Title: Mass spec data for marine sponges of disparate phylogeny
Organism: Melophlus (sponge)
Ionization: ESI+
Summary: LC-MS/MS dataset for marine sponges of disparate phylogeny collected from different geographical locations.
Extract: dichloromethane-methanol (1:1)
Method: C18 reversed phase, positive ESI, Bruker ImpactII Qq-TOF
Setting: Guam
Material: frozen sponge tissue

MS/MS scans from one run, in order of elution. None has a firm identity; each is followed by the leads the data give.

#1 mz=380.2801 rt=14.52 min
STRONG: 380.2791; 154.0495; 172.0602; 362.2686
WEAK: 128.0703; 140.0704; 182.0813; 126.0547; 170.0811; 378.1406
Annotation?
Likely formula C22H37NO4 ([M+H]+, ion C22H38NO4+).
Assigned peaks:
  380.2791 = C22H38NO4+ (precursor)
  362.2686 = C22H36NO3+ (loss of H2O)
  182.0813 = C9H12NO3+
  172.0602 = C7H10NO4+
  170.0811 = C8H12NO3+
  154.0495 = C7H8NO3+
  140.0704 = C7H10NO2+
  128.0703 = C6H10NO2+

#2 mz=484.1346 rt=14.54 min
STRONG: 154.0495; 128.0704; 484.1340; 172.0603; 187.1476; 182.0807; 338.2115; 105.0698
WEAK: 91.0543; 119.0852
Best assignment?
Fragments with one fitting formula: 105.0698 C8H9+, 91.0543 C7H7+. Commonly read as 91.0543 (benzyl or tropylium), though other structures fit. Candidate ion formulas, none certain: C23H22N3O9+ 0.31; C28H22NO7+ 0.29; C26H23NNaO7+ 0.09. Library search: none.

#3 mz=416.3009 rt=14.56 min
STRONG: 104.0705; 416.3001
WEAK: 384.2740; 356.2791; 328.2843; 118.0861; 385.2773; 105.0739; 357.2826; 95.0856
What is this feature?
Best ion formula, uncertain: C22H42NO6+.
Assigned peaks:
  416.3001 = C22H42NO6+ (precursor)
  384.2740 = C21H38NO5+ (loss of CH4O)
  356.2791 = C20H38NO4+ (loss of C2H4O2)
  328.2843 = C19H38NO3+ (loss of C3H4O3)
  118.0861 = C5H12NO2+
  104.0705 = C4H10NO2+

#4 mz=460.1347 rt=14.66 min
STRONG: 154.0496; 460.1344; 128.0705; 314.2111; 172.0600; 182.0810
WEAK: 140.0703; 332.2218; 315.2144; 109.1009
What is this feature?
No formula scored well. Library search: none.

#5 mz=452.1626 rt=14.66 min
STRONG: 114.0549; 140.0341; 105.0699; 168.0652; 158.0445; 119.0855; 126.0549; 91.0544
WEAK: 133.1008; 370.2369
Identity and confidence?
Fragments with one fitting formula: 140.0341 C6H6NO3+, 119.0855 C9H11+, 114.0549 C5H8NO2+, 105.0699 C8H9+, 91.0544 C7H7+. Commonly read as 91.0544 (benzyl or tropylium), though other structures fit. Candidate ion formulas, none certain: C24H26N3O4S+ 0.18; C25H27NO5P+ 0.10. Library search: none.

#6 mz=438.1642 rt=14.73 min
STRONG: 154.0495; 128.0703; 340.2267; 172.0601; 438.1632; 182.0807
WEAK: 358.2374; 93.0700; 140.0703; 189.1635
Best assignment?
Fragments with one fitting formula: 93.0700 C7H9+. No formula scored well. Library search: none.

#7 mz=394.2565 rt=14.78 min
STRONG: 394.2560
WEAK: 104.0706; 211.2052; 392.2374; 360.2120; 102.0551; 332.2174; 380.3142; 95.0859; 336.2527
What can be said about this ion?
Fragments with one fitting formula: 104.0706 C4H10NO2+, 102.0551 C4H8NO2+, 95.0859 C7H11+. No formula scored well. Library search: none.

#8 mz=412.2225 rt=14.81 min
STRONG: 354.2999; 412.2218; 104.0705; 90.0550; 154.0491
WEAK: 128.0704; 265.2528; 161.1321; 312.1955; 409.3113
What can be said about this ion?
Fragments with one fitting formula: 104.0705 C4H10NO2+, 90.0550 C3H8NO2+. No formula scored well. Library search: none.

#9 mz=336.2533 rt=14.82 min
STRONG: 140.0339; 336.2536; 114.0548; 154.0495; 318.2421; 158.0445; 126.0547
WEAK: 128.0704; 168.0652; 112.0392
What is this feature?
Likely formula C20H33NO3 ([M+H]+, ion C20H34NO3+).
Assigned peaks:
  336.2536 = C20H34NO3+ (precursor)
  318.2421 = C20H32NO2+ (loss of H2O)
  168.0652 = C8H10NO3+
  154.0495 = C7H8NO3+
  140.0339 = C6H6NO3+
  128.0704 = C6H10NO2+
  114.0548 = C5H8NO2+
  112.0392 = C5H6NO2+

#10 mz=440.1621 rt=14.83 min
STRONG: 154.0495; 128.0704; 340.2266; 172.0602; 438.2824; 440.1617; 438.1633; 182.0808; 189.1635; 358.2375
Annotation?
No formula scored well. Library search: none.

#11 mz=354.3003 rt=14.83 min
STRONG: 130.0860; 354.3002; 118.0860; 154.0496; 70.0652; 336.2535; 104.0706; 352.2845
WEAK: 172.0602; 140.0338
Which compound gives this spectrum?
Fragments with one fitting formula: 118.0860 C5H12NO2+, 104.0706 C4H10NO2+, 70.0652 C4H8N+. Commonly read as 70.0652 (proline immonium), though other structures fit. No formula scored well. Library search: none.

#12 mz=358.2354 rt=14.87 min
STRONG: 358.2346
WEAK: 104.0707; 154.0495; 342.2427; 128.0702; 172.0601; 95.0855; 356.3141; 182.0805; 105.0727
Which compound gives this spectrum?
Likely formula C20H33NO3 ([M+Na]+, ion C20H33NNaO3+). Another ion of the same compound would help confirm this.
Assigned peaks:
  358.2346 = C20H33NNaO3+ (precursor)
  182.0805 = C9H12NO3+
  154.0495 = C7H8NO3+
  128.0702 = C6H10NO2+
  104.0707 = C4H10NO2+
  95.0855 = C7H11+

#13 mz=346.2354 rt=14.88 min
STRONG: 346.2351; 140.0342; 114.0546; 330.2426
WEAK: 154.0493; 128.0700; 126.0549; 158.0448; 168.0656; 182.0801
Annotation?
Candidate ion formulas, none certain: C21H32NO3+ 0.48. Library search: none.

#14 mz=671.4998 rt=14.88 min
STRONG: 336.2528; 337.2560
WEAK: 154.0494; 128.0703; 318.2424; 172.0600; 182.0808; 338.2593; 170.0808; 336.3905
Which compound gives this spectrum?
Best ion formula, uncertain: C40H67N2O6+.
Assigned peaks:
  336.2528 = C20H34NO3+
  318.2424 = C20H32NO2+
  172.0600 = C7H10NO4+
  154.0494 = C7H8NO3+
  128.0703 = C6H10NO2+

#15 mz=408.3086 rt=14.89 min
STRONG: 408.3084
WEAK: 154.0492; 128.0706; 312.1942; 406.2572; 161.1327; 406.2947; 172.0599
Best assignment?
Best ion formula, uncertain: C24H42NO4+.
Assigned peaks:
  408.3084 = C24H42NO4+ (precursor)
  172.0599 = C7H10NO4+
  161.1327 = C12H17+
  154.0492 = C7H8NO3+
  128.0706 = C6H10NO2+
